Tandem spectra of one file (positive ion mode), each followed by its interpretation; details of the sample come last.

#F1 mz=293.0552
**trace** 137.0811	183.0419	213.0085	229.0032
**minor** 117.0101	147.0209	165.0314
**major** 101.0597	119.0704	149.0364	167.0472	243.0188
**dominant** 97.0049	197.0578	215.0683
Reads as inorganic or metal-containing ion. A better scan would help confirm this. (p = 0.78). Retention time: 148 s.

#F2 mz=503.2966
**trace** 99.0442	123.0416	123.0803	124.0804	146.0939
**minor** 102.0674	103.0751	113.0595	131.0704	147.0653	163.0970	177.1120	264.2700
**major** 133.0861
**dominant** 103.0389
Small ions: 133.0861 C6H13O3+, 131.0704 C6H11O3+, 103.0389 C4H7O3+. Possible markers: 133.0861 (polyethylene glycol unit). Formula candidates: C24H43N2O9+ 0.32. Retention time: 126 s.

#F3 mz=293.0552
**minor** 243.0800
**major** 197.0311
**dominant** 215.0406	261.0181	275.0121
Reads as inorganic or metal-containing ion. A better scan would help confirm this. (p = 0.78). Retention time: 148 s.

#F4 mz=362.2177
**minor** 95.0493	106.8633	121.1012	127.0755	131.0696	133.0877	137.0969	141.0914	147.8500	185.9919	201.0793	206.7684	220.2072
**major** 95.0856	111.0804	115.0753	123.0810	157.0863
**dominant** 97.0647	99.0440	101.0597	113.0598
Fragment formulas: 157.0863 C8H13O3+, 115.0753 C6H11O2+, 113.0598 C6H9O2+, 101.0597 C5H9O2+, 99.0440 C5H7O2+, 97.0647 C6H9O+. Ion C17H32NO7+, likely [M+NH4]+ of C17H28O7; structure open. (p = 0.79). Retention time: 130 s.

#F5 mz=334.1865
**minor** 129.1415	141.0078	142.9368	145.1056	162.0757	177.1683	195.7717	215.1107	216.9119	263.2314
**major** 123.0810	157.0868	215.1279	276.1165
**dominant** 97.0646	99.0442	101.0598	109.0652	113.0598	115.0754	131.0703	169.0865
Assigned ions: 101.0598 C5H9O2+, 97.0646 C6H9O+. Ion C15H28NO7+, likely [M+NH4]+ of C15H24O7; structure open. (p = 0.76). Retention time: 130 s.

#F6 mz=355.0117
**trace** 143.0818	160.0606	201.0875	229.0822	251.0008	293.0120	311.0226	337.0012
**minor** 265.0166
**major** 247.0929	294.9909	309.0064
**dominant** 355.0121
Losses from the precursor: CH2O2 to 309.0064, C2H4O2 to 294.9909. Small ions: 143.0818 C6H11N2O2+. Retention time: 128 s.

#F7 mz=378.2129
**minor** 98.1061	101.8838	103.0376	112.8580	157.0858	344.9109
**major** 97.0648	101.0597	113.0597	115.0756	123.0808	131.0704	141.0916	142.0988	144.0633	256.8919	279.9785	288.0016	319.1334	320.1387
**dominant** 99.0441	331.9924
Ion formula probably C17H32NO8+. The call may need more than this one scan. (p = 0.52). Retention time: 129 s.

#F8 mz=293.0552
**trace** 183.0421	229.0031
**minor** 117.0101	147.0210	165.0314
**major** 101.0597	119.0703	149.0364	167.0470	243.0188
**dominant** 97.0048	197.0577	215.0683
Reads as inorganic or metal-containing ion. A better scan would help confirm this. (p = 0.77). Retention time: 139 s.

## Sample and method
Instrument: LTQ Velos ETD
Sample: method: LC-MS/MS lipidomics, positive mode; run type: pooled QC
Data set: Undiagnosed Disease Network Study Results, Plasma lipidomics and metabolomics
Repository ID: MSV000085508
